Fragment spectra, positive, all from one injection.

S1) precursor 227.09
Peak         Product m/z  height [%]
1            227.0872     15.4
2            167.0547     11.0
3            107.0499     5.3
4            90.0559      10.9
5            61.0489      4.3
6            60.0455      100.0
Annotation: Small ions: 90.0559 C3H8NO2+. tR 8.3 min.

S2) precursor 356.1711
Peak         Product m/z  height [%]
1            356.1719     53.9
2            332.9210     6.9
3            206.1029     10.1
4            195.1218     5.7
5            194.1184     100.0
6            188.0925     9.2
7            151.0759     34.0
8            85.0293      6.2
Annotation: Small ions: 85.0293 C4H5O2+. tR 8.3 min.

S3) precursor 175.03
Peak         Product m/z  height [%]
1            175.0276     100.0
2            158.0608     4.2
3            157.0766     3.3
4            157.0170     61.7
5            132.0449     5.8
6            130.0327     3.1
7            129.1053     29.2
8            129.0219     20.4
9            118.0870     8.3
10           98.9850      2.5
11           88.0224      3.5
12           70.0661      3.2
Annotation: Not annotated. tR 8.3 min.

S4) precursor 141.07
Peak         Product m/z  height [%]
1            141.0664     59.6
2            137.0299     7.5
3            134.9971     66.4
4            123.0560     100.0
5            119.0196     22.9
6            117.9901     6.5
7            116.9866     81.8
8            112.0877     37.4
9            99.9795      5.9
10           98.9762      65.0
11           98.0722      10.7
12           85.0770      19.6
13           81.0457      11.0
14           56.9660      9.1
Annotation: Unknown. tR 8.7 min.

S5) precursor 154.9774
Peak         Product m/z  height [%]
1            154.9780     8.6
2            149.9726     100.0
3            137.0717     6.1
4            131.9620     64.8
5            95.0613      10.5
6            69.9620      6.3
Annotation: Unknown. tR 8.9 min.

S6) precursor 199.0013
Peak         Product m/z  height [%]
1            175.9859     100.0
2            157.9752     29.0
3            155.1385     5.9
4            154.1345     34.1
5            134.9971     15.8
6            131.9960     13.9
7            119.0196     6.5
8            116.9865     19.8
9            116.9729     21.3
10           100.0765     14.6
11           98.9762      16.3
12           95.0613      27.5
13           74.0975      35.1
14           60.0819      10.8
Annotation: Reads as metal adduct ion. tR 8.9 min.

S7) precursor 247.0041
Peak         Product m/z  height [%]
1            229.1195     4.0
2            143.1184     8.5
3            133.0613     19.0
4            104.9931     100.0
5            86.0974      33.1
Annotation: No annotation. tR 9.0 min.

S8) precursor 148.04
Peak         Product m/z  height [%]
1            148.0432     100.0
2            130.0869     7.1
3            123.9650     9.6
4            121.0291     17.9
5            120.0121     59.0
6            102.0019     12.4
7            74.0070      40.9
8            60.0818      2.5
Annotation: Unknown. tR 9.2 min.

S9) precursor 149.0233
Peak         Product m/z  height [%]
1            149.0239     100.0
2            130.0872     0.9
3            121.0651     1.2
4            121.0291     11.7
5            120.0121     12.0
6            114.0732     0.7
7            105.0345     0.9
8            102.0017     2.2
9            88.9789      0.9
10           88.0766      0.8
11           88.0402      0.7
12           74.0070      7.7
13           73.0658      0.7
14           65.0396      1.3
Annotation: Small ions: 88.0402 C3H6NO2+, 65.0396 C5H5+. tR 9.3 min.

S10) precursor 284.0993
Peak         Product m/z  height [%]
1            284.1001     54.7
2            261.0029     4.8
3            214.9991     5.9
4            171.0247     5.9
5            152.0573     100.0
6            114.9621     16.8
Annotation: No annotation. tR 9.5 min.

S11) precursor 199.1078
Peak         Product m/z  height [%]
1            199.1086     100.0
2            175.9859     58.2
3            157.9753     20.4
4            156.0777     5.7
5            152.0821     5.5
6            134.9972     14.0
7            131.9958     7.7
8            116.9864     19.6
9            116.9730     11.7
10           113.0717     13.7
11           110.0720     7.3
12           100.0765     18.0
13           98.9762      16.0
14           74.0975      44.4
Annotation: Small ions: 152.0821 C7H10N3O+, 113.0717 C5H9N2O+, 100.0765 C5H10NO+, 74.0975 C4H12N+. tR 9.7 min.

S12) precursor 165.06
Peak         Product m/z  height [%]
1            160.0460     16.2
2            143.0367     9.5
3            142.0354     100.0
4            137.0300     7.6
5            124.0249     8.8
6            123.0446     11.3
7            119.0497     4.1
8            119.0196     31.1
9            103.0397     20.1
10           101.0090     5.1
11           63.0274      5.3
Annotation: Small ions: 103.0397 C4H7O3+. tR 9.8 min.

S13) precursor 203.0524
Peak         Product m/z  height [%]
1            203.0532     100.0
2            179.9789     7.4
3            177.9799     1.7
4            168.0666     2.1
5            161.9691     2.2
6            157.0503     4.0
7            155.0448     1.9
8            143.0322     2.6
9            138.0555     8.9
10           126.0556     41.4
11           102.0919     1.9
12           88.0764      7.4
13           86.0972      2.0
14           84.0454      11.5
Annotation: Not annotated. tR 10.0 min.

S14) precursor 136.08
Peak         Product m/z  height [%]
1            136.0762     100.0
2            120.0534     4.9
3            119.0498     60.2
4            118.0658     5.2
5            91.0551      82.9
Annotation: Unknown. tR 10.0 min.

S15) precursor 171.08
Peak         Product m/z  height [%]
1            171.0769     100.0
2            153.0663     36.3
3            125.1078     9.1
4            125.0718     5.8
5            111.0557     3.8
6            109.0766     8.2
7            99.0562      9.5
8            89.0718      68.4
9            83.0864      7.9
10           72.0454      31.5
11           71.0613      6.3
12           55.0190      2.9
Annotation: Small ions: 83.0864 C6H11+. tR 10.1 min.

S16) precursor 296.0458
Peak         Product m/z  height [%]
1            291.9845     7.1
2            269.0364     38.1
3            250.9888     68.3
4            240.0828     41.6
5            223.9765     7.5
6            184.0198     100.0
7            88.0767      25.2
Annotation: Small ions: 88.0767 C4H10NO+. tR 10.3 min.

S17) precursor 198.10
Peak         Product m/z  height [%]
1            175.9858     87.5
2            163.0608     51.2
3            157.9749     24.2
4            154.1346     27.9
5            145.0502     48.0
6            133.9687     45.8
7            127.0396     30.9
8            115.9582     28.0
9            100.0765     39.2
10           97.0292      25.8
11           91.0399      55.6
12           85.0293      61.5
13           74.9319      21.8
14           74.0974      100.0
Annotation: Small ions: 127.0396 C6H7O3+, 91.0399 C3H7O3+, 74.0974 C4H12N+. tR 10.6 min.

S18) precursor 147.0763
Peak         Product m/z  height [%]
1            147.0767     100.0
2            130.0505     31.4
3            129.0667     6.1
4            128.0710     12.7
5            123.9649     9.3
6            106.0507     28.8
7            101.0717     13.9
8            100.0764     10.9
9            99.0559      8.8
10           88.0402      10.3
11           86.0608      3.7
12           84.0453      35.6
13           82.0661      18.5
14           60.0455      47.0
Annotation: Small ions: 130.0505 C5H8NO3+, 129.0667 C5H9N2O2+, 106.0507 C3H8NO3+, 101.0717 C4H9N2O+, 100.0764 C5H10NO+, 99.0559 C4H7N2O+, 88.0402 C3H6NO2+, 86.0608 C4H8NO+, 84.0453 C4H6NO+, 82.0661 C5H8N+. Commonly read as 84.0453 (glutamate or glutamine fragment), though other structures fit. tR 10.7 min.

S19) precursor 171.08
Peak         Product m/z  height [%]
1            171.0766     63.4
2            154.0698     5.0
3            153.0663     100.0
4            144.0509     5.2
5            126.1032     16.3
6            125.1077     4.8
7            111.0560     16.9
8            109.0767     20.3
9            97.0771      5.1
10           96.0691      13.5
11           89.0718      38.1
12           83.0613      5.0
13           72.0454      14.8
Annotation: No confident match or formula. tR 11.1 min.

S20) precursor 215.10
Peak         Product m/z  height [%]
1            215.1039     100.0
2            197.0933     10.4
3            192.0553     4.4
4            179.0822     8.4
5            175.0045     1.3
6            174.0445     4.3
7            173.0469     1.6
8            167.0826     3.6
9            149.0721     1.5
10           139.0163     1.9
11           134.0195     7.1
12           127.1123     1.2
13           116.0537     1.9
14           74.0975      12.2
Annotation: Small ions: 74.0975 C4H12N+. tR 11.2 min.

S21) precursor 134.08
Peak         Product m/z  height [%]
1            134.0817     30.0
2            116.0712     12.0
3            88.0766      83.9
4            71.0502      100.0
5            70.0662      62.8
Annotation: Small ions: 116.0712 C5H10NO2+. tR 11.6 min.

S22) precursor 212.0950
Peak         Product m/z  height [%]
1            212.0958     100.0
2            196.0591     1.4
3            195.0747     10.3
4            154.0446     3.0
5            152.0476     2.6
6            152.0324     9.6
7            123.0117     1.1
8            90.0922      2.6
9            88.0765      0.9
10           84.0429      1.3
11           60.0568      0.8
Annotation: Small ions: 90.0922 C4H12NO+, 88.0765 C4H10NO+. tR 11.6 min.

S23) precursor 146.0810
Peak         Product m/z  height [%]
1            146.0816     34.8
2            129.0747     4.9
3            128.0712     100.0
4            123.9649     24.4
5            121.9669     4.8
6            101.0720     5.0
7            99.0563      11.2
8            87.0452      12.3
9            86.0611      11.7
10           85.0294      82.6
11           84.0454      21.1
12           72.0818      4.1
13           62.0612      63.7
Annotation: Small ions: 128.0712 C6H10NO2+, 99.0563 C4H7N2O+, 87.0452 C4H7O2+, 86.0611 C4H8NO+, 85.0294 C4H5O2+, 84.0454 C4H6NO+. Commonly read as 84.0454 (glutamate or glutamine fragment), though other structures fit. tR 11.7 min.

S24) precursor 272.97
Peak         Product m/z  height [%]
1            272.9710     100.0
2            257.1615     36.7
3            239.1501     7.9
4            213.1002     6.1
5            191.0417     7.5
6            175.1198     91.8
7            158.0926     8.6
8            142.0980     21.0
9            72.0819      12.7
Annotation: No confident match or formula. tR 12.0 min.

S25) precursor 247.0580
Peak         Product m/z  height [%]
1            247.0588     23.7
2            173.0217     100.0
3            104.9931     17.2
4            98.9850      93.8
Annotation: Unknown. tR 12.1 min.

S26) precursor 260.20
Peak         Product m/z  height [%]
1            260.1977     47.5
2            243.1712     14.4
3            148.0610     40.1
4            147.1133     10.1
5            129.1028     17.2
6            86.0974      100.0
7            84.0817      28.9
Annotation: Small ions: 86.0974 C5H12N+, 84.0817 C5H10N+. Commonly read as 86.0974 (leucine or isoleucine immonium), 84.0817 (lysine or pipecolate immonium), though other structures fit. tR 12.2 min.

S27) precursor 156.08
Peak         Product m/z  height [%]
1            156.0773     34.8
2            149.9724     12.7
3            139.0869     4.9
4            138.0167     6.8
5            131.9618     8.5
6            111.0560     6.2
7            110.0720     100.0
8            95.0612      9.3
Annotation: Unassigned. tR 12.5 min.

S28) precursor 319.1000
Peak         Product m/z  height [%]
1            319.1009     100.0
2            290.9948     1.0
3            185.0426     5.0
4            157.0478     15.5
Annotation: Not annotated. tR 12.7 min.

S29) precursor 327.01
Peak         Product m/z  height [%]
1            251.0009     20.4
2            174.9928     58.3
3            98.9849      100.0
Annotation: No confident match or formula. tR 12.8 min.

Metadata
Source: Avena barbata
Acquired on: Q Exactive
Study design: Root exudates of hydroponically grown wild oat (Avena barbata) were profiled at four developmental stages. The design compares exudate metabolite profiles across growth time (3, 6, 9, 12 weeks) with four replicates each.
Preparation in this study: Root exudates extracted with methanol; LC-MS/MS on Q Exactive in positive ionization mode.
Extract: methanol
Material: root exudate
Method: positive mode, MS/MS, Q Exactive
Setting: hydroponic culture
Time: 6 weeks
Data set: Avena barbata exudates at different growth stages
Keywords: Plant exudates, LCMS, Avena
